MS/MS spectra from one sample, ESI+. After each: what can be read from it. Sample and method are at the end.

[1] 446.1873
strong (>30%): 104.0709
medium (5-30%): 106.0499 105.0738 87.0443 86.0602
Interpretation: Low-mass fragments fit 106.0499 C3H8NO3+, 104.0709 C4H10NO2+, 87.0443 C4H7O2+, 86.0602 C4H8NO+. Tentative formulas, best first: C16H32NO13+, score 0.78. Retention time: 0.3 min.

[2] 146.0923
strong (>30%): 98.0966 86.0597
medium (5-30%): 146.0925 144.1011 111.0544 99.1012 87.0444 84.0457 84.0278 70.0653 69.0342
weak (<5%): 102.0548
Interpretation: C5H12N3O2+; most likely C5H11N3O2 as [M+H]+. No structure assigned. Some main peaks are unassigned, so the spectrum may be mixed. Retention time: 0.3 min.

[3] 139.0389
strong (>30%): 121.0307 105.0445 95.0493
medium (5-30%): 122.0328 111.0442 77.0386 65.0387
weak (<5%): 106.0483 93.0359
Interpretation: C7H7O3+; most likely C7H6O3 as [M+H]+. No structure assigned. Retention time: 0.5 min.

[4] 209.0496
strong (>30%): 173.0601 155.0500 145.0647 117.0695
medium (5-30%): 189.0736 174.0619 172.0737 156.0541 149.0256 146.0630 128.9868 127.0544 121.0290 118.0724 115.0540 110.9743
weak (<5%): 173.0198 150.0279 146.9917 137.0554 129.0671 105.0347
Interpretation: Low-mass fragments fit 127.0544 C10H7+. Retention time: 0.6 min.

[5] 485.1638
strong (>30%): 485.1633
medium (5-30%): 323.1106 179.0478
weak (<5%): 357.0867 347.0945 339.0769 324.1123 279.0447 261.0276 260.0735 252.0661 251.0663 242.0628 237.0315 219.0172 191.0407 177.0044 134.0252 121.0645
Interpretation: Ion formula C20H30NaO12+; adduct and structure open. Another ion of the same compound would help confirm this. Retention time: 0.6 min.

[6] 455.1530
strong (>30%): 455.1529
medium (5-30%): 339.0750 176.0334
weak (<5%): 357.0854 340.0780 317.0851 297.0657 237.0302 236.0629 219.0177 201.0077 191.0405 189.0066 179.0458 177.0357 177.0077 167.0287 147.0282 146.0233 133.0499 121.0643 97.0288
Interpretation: Ion formula C19H28NaO11+; adduct and structure open. Another ion of the same compound would help confirm this. Retention time: 0.9 min.

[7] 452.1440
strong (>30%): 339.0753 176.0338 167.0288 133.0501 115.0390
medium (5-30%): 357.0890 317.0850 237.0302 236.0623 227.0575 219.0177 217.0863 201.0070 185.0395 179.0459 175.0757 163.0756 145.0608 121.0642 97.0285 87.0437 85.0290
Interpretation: Low-mass fragments fit 145.0608 C5H9N2O3+, 115.0390 C5H7O3+, 97.0285 C5H5O2+, 87.0437 C4H7O2+, 85.0290 C4H5O2+. Retention time: 0.9 min.

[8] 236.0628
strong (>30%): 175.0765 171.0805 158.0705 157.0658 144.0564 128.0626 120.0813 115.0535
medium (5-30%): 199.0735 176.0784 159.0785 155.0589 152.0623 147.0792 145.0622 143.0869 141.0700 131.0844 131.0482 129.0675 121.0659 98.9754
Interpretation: No annotation. Retention time: 1.0 min.

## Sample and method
Source given for the study: food metagenome
Acquired on: maXis
Method: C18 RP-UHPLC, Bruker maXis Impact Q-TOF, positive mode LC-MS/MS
Material: food and beverage
Extract: ethanol
Project: Global Foodomics dataset 3500
